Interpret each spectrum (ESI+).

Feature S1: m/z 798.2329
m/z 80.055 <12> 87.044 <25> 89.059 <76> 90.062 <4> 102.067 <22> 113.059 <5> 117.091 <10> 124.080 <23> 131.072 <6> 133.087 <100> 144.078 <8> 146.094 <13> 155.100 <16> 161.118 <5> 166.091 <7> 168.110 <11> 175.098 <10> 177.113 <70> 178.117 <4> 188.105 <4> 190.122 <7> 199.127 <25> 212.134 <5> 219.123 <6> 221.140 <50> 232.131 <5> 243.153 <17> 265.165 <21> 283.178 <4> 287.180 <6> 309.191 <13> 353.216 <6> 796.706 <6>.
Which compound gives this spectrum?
Fragments with one fitting formula: 89.059 C4H9O2+, 87.044 C4H7O2+. Retention time: 254 s.

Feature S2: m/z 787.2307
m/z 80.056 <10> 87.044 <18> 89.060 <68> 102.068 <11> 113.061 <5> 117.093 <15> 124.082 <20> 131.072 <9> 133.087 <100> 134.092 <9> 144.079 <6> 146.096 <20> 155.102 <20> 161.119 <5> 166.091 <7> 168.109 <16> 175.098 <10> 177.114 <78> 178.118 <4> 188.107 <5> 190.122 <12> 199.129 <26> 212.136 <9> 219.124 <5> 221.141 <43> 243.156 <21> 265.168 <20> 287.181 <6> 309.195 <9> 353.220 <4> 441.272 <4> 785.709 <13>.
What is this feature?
Fragments with one fitting formula: 113.061 C6H9O2+, 89.060 C4H9O2+, 87.044 C4H7O2+. Retention time: 253 s.

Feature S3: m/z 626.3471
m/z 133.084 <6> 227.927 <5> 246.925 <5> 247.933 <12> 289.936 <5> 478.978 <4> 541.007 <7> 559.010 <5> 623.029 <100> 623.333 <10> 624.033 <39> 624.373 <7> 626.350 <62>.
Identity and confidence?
Ion formula probably C30H53NNaO11+. This ion alone may not settle the call. Much of the strong signal is not assigned to this ion. Retention time: 211 s.

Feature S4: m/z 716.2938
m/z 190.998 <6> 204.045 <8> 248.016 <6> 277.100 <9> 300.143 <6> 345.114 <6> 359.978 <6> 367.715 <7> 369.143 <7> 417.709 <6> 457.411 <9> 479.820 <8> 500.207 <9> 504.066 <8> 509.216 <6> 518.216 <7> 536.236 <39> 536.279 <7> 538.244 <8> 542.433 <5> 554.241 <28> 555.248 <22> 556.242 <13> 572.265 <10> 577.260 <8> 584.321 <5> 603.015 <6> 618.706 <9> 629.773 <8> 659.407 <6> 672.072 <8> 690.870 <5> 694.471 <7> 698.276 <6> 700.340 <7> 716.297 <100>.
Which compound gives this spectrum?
Precursor loses C6H10O5 to 554.241. Tentative formulas, best first: C36H46NO14+, score 0.15. Retention time: 213 s.

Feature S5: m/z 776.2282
m/z 80.055 <16> 87.044 <20> [C4H7O2+] 89.060 <78> [C4H9O2+] 102.069 <17> 117.093 <11> 124.083 <23> 131.073 <9> 133.088 <100> 134.091 <6> 144.079 <6> 146.096 <23> 155.100 <15> 159.103 <5> 161.121 <6> 168.109 <11> 175.099 <10> 177.115 <73> 178.115 <4> 188.107 <5> [C12H14NO+] 190.124 <9> [C12H16NO+] 199.129 <26> 212.135 <7> 221.142 <32> 234.150 <4> [C14H20NO2+] 243.155 <14> 265.170 <25> 287.179 <6> [C22H23+] 309.194 <8> 327.206 <4> 485.301 <4> 774.701 <9>.
Best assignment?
Ion formula probably C32H42NO21+. A better scan would help confirm this. Confidence 0.75. Retention time: 253 s.

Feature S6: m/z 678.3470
m/z 159.123 <7> 197.131 <12> 208.068 <8> 209.135 <7> [C13H21S+] 224.132 <10> [C9H22NO3S+] 228.149 <12> 247.020 <9> 248.103 <10> 252.018 <6> 295.251 <7> 301.115 <8> 301.154 <9> 319.238 <17> 320.248 <6> 337.250 <46> [C24H33O+] 338.260 <10> 397.013 <7> 462.264 <100> 463.271 <38> 464.268 <8> 480.272 <48> 481.285 <8> [C23H45O8S+ loss of C9H11NO4] 498.155 <7> 498.283 <53> [C29H40NO6+ loss of C3H16O6S] 499.292 <19> 516.294 <64> [C29H42NO7+ loss of C3H14O5S] 517.304 <20> 518.286 <7> 530.128 <7> 621.553 <7> 628.665 <7> 630.604 <8> 642.845 <7> 649.359 <10> 656.450 <8> 670.888 <9>.
Best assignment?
Tentatively CC(CCC(=O)NCCS(=O)(=O)O)C1CCC2C3C(O)CC4CC(OC5OC(CO)C(O)C(O)C5O)CCC4(C)C3CC(O)C12C or a related isomer (C32H55NO12S, [M+H]+). Confidence 0.52. Retention time: 213 s.
Structure candidates for C32H55NO12S [M+H]+, most likely first: CC(CCC(=O)NCCS(=O)(=O)O)C1CCC2C3C(O)CC4CC(OC5OC(CO)C(O)C(O)C5O)CCC4(C)C3CC(O)C12C 0.11; something else 0.89

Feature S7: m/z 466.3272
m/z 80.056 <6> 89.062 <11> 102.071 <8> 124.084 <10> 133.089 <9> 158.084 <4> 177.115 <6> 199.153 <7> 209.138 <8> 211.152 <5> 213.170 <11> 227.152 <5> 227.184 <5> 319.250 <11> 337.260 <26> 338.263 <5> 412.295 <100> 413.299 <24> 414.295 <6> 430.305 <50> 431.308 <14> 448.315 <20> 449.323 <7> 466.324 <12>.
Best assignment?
Precursor loses H2O to 448.315, 2 H2O to 430.305, 3 H2O to 412.295. Retention time: 248 s.

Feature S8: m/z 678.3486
m/z 126.011 <15> 147.116 <8> [C11H15+] 173.039 <8> 174.022 <7> [C6H8NO3S+] 199.146 <10> 208.065 <14> [C7H14NO4S+] 227.140 <16> 228.145 <9> 231.186 <9> 261.125 <8> 301.118 <8> 309.246 <11> 319.245 <8> [C21H35S+] 322.101 <9> 337.254 <37> 339.267 <7> [C24H35O+] 459.025 <8> 462.269 <100> [C22H40NO9+] 463.164 <10> [C20H31O10S+] 463.264 <29> 464.264 <20> [C25H38NO7+] 480.201 <7> 480.277 <44> 481.274 <20> [C30H41O3S+ loss of C2H15NO9] 498.286 <73> 499.251 <12> 499.294 <31> 514.490 <8> 516.194 <7> 516.301 <32> 522.546 <9> 537.781 <9> 544.793 <8> 624.910 <7> 633.665 <7> 668.348 <7>.
Best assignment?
Tentatively CC(CCC(=O)NCCS(=O)(=O)O)C1CCC2C3C(O)CC4CC(OC5OC(CO)C(O)C(O)C5O)CCC4(C)C3CC(O)C12C or a related isomer (C32H55NO12S, [M+H]+). Confidence 0.51. Retention time: 213 s.
Structure candidates for C32H55NO12S [M+H]+, most likely first: CC(CCC(=O)NCCS(=O)(=O)O)C1CCC2C3C(O)CC4CC(OC5OC(CO)C(O)C(O)C5O)CCC4(C)C3CC(O)C12C 0.11; something else 0.89

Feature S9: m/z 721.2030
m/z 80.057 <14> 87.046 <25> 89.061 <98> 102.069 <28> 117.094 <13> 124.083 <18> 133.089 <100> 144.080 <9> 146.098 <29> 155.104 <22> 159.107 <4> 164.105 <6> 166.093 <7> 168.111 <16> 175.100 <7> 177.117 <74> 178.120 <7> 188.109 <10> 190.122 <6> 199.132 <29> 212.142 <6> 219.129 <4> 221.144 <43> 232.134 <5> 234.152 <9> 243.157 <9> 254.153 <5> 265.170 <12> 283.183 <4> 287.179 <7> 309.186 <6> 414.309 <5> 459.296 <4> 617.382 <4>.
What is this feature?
Fragments with one fitting formula: 146.098 C10H12N+, 89.061 C4H9O2+. Retention time: 251 s.

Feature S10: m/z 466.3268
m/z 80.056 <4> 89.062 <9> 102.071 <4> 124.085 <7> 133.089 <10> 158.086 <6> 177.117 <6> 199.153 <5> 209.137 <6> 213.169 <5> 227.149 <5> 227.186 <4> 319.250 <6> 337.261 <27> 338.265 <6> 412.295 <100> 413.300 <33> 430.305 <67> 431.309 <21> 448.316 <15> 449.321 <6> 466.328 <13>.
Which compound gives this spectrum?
Precursor loses H2O to 448.316, 2 H2O to 430.305, 3 H2O to 412.295. Retention time: 249 s.

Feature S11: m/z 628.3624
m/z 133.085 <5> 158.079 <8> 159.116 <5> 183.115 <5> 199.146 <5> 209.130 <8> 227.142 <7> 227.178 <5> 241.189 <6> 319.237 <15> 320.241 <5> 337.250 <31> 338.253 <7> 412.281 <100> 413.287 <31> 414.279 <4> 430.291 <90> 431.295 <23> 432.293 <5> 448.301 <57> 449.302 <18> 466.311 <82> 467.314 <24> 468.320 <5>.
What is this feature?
Precursor loses C6H10O5 to 466.311, C6H12O6 to 448.301. Retention time: 230 s.

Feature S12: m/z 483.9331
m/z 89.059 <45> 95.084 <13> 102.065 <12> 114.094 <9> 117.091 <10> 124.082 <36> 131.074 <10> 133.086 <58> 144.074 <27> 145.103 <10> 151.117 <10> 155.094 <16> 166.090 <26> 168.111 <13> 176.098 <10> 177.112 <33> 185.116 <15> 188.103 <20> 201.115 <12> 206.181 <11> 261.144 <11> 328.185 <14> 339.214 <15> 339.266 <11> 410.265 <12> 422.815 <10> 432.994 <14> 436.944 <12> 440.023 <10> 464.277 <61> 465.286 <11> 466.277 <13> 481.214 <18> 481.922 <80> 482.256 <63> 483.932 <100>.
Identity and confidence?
Fragments with one fitting formula: 102.065 C3H8N3O+, 89.059 C4H9O2+. Retention time: 218 s.

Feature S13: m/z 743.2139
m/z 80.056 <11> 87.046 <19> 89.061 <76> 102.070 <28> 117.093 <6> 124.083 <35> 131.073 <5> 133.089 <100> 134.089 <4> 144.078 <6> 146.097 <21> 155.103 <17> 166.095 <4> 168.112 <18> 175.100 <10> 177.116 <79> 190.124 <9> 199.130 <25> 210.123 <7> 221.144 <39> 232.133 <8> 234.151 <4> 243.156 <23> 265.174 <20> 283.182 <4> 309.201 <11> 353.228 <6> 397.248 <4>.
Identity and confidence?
Fragments with one fitting formula: 146.097 C10H12N+, 89.061 C4H9O2+. Retention time: 252 s.

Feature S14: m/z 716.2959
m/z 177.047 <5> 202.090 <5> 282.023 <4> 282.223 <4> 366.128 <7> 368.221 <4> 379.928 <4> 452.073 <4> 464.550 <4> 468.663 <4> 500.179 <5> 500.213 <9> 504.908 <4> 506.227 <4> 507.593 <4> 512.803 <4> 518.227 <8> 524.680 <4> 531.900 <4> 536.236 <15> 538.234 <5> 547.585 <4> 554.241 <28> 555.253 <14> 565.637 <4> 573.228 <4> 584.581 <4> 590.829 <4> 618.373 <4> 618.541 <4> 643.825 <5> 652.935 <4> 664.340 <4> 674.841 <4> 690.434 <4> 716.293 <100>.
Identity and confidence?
Precursor loses C6H10O5 to 554.241, C6H12O6 to 536.236. Retention time: 213 s.

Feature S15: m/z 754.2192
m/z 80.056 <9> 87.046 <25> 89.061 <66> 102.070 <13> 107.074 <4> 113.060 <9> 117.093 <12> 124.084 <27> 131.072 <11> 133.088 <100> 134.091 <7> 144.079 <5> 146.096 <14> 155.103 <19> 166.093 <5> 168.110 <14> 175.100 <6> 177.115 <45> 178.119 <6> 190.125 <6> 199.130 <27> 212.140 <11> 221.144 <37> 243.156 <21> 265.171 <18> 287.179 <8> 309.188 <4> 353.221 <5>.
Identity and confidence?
Fragments with one fitting formula: 146.096 C10H12N+, 89.061 C4H9O2+. Retention time: 253 s.

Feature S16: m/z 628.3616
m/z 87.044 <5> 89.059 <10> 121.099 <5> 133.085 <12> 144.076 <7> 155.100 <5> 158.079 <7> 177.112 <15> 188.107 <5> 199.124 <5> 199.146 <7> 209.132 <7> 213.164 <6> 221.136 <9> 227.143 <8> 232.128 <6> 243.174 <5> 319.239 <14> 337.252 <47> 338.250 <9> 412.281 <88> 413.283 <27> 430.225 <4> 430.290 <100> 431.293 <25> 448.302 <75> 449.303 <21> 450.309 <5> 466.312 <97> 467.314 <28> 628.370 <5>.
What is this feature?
Precursor loses C6H10O5 to 466.312. Fragments with one fitting formula: 89.059 C4H9O2+, 87.044 C4H7O2+. Retention time: 231 s.

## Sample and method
Source: Homo sapiens
MS platform: impact
Study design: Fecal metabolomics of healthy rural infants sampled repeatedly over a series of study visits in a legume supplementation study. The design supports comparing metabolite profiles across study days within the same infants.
Sample: method: C18 reverse phase, ESI positive, Maxis Impact HD; material: feces; time: day 0; extract: ethanol-water (9:1); clinical group: healthy
Dataset: Malawi Legume Study
MassIVE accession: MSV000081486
